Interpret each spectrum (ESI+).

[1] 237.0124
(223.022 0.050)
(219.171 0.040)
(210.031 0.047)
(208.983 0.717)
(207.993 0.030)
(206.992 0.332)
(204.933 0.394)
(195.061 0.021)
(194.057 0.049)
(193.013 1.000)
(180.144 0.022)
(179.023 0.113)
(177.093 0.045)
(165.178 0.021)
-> Likely inorganic or metal-containing ion. A better scan would help confirm this. Estimated probability 0.76. tR 13.0 min.

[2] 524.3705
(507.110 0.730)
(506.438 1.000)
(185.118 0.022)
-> Tentative composition C26H55NO7P+. Some main peaks are unassigned, so the spectrum may be mixed. tR 12.7 min.

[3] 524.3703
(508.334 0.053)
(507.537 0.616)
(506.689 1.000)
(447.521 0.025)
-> Tentative composition C26H55NO7P+. A better scan would help confirm this. Some main peaks are unassigned, so the spectrum may be mixed. tR 12.8 min.

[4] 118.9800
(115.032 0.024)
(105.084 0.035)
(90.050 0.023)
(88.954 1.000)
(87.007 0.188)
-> Likely inorganic or metal-containing ion. A better scan would help confirm this. Estimated probability 0.78. tR 13.0 min.

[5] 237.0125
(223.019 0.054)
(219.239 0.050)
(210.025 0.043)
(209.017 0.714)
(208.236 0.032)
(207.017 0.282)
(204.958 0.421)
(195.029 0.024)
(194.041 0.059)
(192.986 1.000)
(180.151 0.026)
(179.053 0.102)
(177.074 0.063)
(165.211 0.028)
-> Likely inorganic or metal-containing ion. A better scan would help confirm this. Estimated probability 0.58. tR 13.0 min.

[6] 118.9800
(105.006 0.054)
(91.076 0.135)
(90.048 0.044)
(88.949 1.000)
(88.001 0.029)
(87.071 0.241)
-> Likely inorganic or metal-containing ion. A better scan would help confirm this. Estimated probability 0.78. tR 12.9 min.

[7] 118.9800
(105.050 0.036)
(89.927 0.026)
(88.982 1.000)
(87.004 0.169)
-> Likely inorganic or metal-containing ion. A better scan would help confirm this. Estimated probability 0.78. tR 13.1 min.

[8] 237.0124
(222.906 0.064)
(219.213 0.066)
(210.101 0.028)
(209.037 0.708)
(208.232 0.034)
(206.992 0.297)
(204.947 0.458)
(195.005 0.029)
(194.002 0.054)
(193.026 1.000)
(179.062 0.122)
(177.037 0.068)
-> Likely inorganic or metal-containing ion. A better scan would help confirm this. Estimated probability 0.76. tR 13.0 min.

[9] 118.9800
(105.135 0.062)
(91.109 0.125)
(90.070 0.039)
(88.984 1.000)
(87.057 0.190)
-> Likely inorganic or metal-containing ion. A better scan would help confirm this. Estimated probability 0.78. tR 12.9 min.

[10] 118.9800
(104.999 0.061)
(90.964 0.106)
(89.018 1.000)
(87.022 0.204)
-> Likely inorganic or metal-containing ion. A better scan would help confirm this. Estimated probability 0.78. tR 13.0 min.

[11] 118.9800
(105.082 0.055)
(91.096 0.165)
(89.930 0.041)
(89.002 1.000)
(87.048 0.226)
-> Likely inorganic or metal-containing ion. A better scan would help confirm this. Estimated probability 0.78. tR 12.9 min.

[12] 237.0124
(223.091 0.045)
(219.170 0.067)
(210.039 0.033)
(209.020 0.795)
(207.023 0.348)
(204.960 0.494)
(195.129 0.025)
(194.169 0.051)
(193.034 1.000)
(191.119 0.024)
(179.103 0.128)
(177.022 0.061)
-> Likely inorganic or metal-containing ion. A better scan would help confirm this. Estimated probability 0.76. tR 13.1 min.

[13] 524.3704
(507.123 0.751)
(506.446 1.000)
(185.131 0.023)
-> Tentative composition C26H55NO7P+. A better scan would help confirm this. Some main peaks are unassigned, so the spectrum may be mixed. tR 12.8 min.

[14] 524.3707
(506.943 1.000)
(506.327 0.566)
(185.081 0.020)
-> Tentative composition C26H55NO7P+. A better scan would help confirm this. Some main peaks are unassigned, so the spectrum may be mixed. tR 12.7 min.

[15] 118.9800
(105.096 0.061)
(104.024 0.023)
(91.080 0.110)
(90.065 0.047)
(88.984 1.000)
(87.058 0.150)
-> Likely inorganic or metal-containing ion. A better scan would help confirm this. Estimated probability 0.78. tR 12.6 min.

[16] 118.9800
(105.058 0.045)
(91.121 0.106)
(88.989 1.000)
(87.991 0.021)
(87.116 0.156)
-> Likely inorganic or metal-containing ion. A better scan would help confirm this. Estimated probability 0.78. tR 13.1 min.

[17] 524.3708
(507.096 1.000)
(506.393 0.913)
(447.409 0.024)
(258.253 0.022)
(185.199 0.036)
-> Tentative composition C26H55NO7P+. A better scan would help confirm this. Some main peaks are unassigned, so the spectrum may be mixed. tR 12.7 min.

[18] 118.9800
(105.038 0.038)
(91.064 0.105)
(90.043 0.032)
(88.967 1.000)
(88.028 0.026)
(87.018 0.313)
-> Likely inorganic or metal-containing ion. A better scan would help confirm this. Estimated probability 0.78. tR 13.0 min.

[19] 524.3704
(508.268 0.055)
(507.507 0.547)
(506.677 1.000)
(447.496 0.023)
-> Tentative composition C26H55NO7P+. A better scan would help confirm this. Some main peaks are unassigned, so the spectrum may be mixed. tR 12.8 min.

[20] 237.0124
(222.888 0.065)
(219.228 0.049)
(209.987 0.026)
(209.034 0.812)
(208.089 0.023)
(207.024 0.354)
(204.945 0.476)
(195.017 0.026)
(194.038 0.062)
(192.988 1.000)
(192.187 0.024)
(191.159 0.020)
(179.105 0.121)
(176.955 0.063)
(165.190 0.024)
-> Likely inorganic or metal-containing ion. A better scan would help confirm this. Estimated probability 0.68. tR 13.1 min.

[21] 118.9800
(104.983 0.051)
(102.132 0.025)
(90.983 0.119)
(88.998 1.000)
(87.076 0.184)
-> Likely inorganic or metal-containing ion. A better scan would help confirm this. Estimated probability 0.78. tR 13.0 min.

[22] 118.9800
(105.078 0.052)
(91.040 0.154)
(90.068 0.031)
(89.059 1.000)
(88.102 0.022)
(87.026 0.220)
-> Likely inorganic or metal-containing ion. A better scan would help confirm this. Estimated probability 0.78. tR 13.0 min.

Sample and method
Source: Homo sapiens
Mass spectrometer: LTQ Orbitrap Velos (Thermo Scientific)
Sample: material: maternal plasma
Study: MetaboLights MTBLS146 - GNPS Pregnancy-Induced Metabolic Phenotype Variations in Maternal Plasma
